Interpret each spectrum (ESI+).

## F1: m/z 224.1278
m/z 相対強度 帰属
53.0015 32 C3HO+
58.0659 40 C3H8N+
73.0293 45 C3H5O2+
80.0569 38
93.0706 152 C7H9+
121.0655 69 C8H9O+
134.9691 40
165.0544 340 C9H9O3+ loss of C3H9N
224.1283 999 C12H18NO3+ precursor
Result: Ion formula C12H18NO3+; adduct and structure open. A better scan would help confirm this. Confidence 0.98. Retention time: 11.0 min.
Chance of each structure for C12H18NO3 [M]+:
- tyrosine betaine, C[N+](C)(C)C(Cc1ccc(O)cc1)C(=O)O (0.09)
- C[N+](C)(C)CC(OC(=O)O)c1ccccc1 (in silico) (0.04)
- not listed (0.87)

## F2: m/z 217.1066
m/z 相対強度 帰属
73.0686 43
83.0497 52 C5H7O+
89.0604 173 C4H9O2+
101.0602 121 C5H9O2+
111.0444 540 C6H7O2+
129.0549 142 C6H9O3+ loss of C4H8O2
155.0704 592 C8H11O3+ loss of C2H6O2
173.0810 999 C8H13O4+ loss of C2H4O
199.0970 154 C10H15O4+ loss of H2O
217.1070 913 C10H17O5+ precursor
Result: Ion formula C10H17O5+; adduct and structure open. A better scan would help confirm this. Confidence 0.95. Retention time: 11.0 min.

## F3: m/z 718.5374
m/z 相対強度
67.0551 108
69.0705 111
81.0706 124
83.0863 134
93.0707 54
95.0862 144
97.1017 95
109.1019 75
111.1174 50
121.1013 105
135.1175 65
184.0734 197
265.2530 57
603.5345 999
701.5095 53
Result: Ion formula C39H77NO8P+; adduct and structure open. Retention time: 11.1 min.

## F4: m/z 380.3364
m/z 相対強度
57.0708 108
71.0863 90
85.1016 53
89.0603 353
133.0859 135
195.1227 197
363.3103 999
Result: Ion formula C20H46NO5+; adduct and structure open. Retention time: 11.1 min.

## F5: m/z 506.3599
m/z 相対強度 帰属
86.0970 41 C5H12N+
168.1381 78 C10H18NO+
264.2687 999 C18H34N+
390.3735 91
408.3839 242 C26H50NO2+ loss of H3PO4
488.3503 826 C26H51NO5P+ loss of H2O
506.3576 264 C26H53NO6P+ precursor
Result: Probably CerP 26:1;O2, C26H52NO6P, as [M+H]+. Confidence 0.81. Retention time: 11.1 min.

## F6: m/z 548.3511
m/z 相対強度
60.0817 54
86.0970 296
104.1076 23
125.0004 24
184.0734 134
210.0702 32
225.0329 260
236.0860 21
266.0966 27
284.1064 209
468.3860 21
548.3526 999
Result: Small ions: 104.1076 C5H14NO+, 86.0970 C5H12N+. Formula: undetermined. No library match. Retention time: 11.2 min.

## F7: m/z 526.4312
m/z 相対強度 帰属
57.0707 38 C4H9+
67.0550 61 C5H7+
71.0864 31 C5H11+
81.0706 33 C6H9+
89.0603 610
91.0550 27 C7H7+
93.0706 30 C7H9+
120.9666 77
133.0861 292
177.1124 38
184.0742 119
185.0778 30
327.2012 212
385.2733 317
509.4084 139 C27H57O8+ loss of NH3
526.4313 999 C27H60NO8+ precursor
Result: C27H60NO8+; most likely C27H56O8 as [M+NH4]+. No structure assigned. Class: Organooxygen compounds. Confidence 0.89. Retention time: 11.2 min.
Chance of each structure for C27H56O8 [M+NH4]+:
- CCCCCCCCCCCCCOCCOCCOCCOCCOCCOCCOCCO (0.19)
- CCCCCCCCCCCC(C)OCCOCCOCCOCCOCCOCCOCCO (in silico) (0.10)
- not listed (0.71)

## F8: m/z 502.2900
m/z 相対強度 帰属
67.0551 17 C5H7+
69.0707 32 C5H9+
79.0550 15 C6H7+
81.0706 35 C6H9+
83.0863 35 C6H11+
95.0862 58 C7H11+
97.1018 29 C7H13+
109.1017 28 C8H13+
120.9664 336
135.1173 15 C10H15+
164.0084 122 C2H8NNaO4P+
339.2897 289
361.2732 111 C21H38NaO3+
459.2479 18
502.2906 999 C23H46NNaO7P+ precursor
Result: Ion formula C23H46NNaO7P+; adduct and structure open. Confidence 1.00. Retention time: 11.3 min.

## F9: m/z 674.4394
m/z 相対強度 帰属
86.0970 139 C5H12N+
184.0734 999
674.4436 401 C35H65NO9P+ precursor
Result: Tentative composition C35H65NO9P+. Class: Glycerophospholipids. Confidence 0.90. Retention time: 11.3 min.

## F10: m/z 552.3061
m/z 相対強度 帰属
66.0100 21
67.0550 26 C5H7+
79.0121 18
81.0709 24 C6H9+
95.0860 29 C7H11+
119.0858 24 C9H11+
120.9667 374
135.1165 22 C10H15+
164.0087 148 C2H8NNaO4P+
184.0740 120
190.0798 24
231.9803 28
284.2083 24
347.7841 28
389.3055 172
552.3062 999 C27H48NNaO7P+ precursor
Result: Tentative composition C27H48NNaO7P+. Confidence 0.77. Retention time: 11.3 min.

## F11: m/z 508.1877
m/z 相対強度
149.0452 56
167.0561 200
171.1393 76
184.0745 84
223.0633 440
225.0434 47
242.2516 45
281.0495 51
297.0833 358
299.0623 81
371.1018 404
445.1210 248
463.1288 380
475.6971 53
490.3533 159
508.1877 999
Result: Small ions: 171.1393 C10H19O2+, 149.0452 C5H9O5+. Formula: undetermined. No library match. Retention time: 11.3 min.

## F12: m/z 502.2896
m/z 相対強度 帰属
57.0707 16 C4H9+
67.0550 20 C5H7+
69.0707 21 C5H9+
81.0704 16 C6H9+
83.0860 19 C6H11+
95.0860 46 C7H11+
109.1017 24 C8H13+
120.9662 236
121.1010 16 C9H13+
136.0676 11
145.9981 20 C2H6NNaO3P+
164.0081 68 C2H8NNaO4P+
195.0026 41
259.0294 12
339.2896 230
361.2726 128 C21H38NaO3+
459.2471 64
502.2899 999 C23H46NNaO7P+ precursor
Result: Ion formula C23H46NNaO7P+; adduct and structure open. Class: Glycerophospholipids. Confidence 1.00. Retention time: 11.4 min.

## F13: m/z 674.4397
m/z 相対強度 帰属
71.0910 63
86.0971 120 C5H12N+
125.0001 52 C2H6O4P+
184.0734 999
674.4415 428 C35H65NO9P+ precursor
Result: Tentative composition C35H65NO9P+. Class: Glycerophospholipids. Confidence 0.90. Retention time: 11.5 min.

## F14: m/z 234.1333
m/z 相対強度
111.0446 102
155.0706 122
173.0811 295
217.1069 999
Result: Ion formula C10H20NO5+; adduct and structure open. Retention time: 11.5 min.

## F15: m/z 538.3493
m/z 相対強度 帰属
71.0436 165
85.0291 48 C4H5O2+
86.0972 74 C5H12N+
184.0734 999
397.2946 61
538.3480 438 C26H53NO8P+ precursor
Result: C26H53NO8P+; most likely C26H52NO8P as [M+H]+. No structure assigned. Confidence 0.71. Retention time: 11.5 min.

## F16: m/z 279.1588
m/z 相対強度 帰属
57.0708 159 C4H9+
149.0234 999 C8H5O3+
Result: Tentatively Dibutyl phthalate, CCCCOC(=O)c1ccccc1C(=O)OCCCC or a related isomer (C16H22O4, [M+H]+). Confidence 0.53. Retention time: 11.5 min.
Chance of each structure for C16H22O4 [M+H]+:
- Dibutyl phthalate, CCCCOC(=O)c1ccccc1C(=O)OCCCC (0.53)
- Diisobutyl phthalate, CC(C)COC(=O)c1ccccc1C(=O)OCC(C)C (0.12)
- MEHP, CCCCC(CC)COC(=O)c1ccccc1C(=O)O (0.05)
- not listed (0.30)

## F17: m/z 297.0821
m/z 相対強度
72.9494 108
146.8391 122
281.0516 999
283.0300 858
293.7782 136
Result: [M+Na]+ of C12H13F3N2O2, probably Fluzinamide, CNC(=O)N1CC(Oc2cccc(C(F)(F)F)c2)C1. Some main peaks are unassigned, so the spectrum may be mixed. Retention time: 11.5 min.

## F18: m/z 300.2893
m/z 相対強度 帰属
282.0511 272
282.2792 999 C18H36NO+ loss of H2O
284.0281 44
Result: A weak lead: SPB 18:1;O2, C18H37NO2, [M+H]+. Confidence 0.53. Retention time: 11.5 min.

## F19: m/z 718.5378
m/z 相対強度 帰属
55.0551 42 C4H7+
69.0708 140 C5H9+
81.0705 155 C6H9+
83.0861 134 C6H11+
86.0970 47
95.0861 176 C7H11+
97.1017 127 C7H13+
107.0864 45 C8H11+
109.1018 110 C8H13+
111.1173 49 C8H15+
121.1014 102 C9H13+
135.1166 82 C10H15+
149.1330 58 C11H17+
155.0114 46 C3H8O5P+
184.0734 235
603.5349 999
701.5137 63 C39H74O8P+ loss of NH3
Result: Ion formula C39H77NO8P+; adduct and structure open. Confidence 0.99. Retention time: 11.6 min.

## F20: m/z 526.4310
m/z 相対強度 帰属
57.0708 75 C4H9+
71.0864 69 C5H11+
85.1022 47 C6H13+
87.0447 21 C4H7O2+
89.0604 523
133.0862 245
184.0737 27
327.2012 130
341.3060 90
385.2735 157
509.4059 181 C27H57O8+ loss of NH3
526.4321 999 C27H60NO8+ precursor
Result: Tentatively CCCCCCCCCCCCCOCCOCCOCCOCCOCCOCCOCCO or a related isomer (C27H56O8, [M+NH4]+). Class: Organooxygen compounds. Confidence 0.67. Retention time: 11.6 min.
Chance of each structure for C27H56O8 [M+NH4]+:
- CCCCCCCCCCCCCOCCOCCOCCOCCOCCOCCOCCO (0.67)
- CC(C)CCCCCCCCCCOCCOCCOCCOCCOCCOCCOCCO (0.04)
- not listed (0.29)

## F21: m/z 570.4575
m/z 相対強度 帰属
57.0708 31 C4H9+
71.0861 38 C5H11+
72.0362 29
86.0973 34
89.0603 577 C4H9O2+
104.1076 62
133.0863 250 C6H13O3+
146.9817 79
184.0738 148
240.3012 34
273.7827 33
371.2287 131 C16H35O9+
570.4567 999 C29H64NO9+ precursor
Result: Tentative composition C29H64NO9+. Confidence 0.63. Retention time: 11.6 min.
Chance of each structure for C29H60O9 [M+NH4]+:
- CCCCCCCCCCCCCOCCOCCOCCOCCOCCOCCOCCOCCO (0.16)
- CCCCCCCCCCCC(C)OCCOCCOCCOCCOCCOCCOCCOCCO (0.16)
- not listed (0.68)

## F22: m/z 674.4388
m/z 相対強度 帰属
86.0970 124 C5H12N+
125.0000 50 C2H6O4P+
184.0735 999
674.4429 446 C35H65NO9P+ precursor
Result: Tentative composition C35H65NO9P+. Class: Glycerophospholipids. Confidence 0.90. Retention time: 11.6 min.

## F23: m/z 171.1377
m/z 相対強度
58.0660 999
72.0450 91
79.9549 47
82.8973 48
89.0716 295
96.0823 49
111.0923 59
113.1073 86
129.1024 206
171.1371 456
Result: Small ions: 113.1073 C6H13N2+, 111.0923 C6H11N2+. Formula: undetermined. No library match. Retention time: 11.7 min.

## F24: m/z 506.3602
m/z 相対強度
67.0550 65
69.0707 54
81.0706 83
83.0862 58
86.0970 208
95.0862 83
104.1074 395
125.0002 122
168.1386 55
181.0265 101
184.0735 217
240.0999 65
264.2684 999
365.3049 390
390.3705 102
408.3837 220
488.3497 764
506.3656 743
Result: Small ions: 104.1074 C5H14NO+, 95.0862 C7H11+, 86.0970 C5H12N+, 83.0862 C6H11+, 81.0706 C6H9+, 69.0707 C5H9+, 67.0550 C5H7+. Formula: undetermined. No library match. Retention time: 11.7 min.

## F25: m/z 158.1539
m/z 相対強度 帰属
57.0706 52 C4H9+
95.0859 12 C7H11+ loss of C2H9NO
102.0919 231 C5H12NO+ loss of C4H8
116.0711 16
130.0971 14
153.0298 13
158.1540 999 C9H20NO+ precursor
Result: C9H20NO+; most likely C9H19NO as [M+H]+. No structure assigned. Confidence 0.81. Retention time: 11.7 min.

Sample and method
Organism: Mus musculus
Acquired on: Q Exactive
Preparation in this study: Mouse whole brain chloroform lipid extract diluted 3x; reverse phase LC, Q Exactive, positive electrospray, MS/MS with inclusion list at several collision energies.
Method: reverse phase LC, Q Exactive, positive mode
Extract: chloroform lipid extract, 3x diluted
Genotype: wild type
Material: whole brain
Data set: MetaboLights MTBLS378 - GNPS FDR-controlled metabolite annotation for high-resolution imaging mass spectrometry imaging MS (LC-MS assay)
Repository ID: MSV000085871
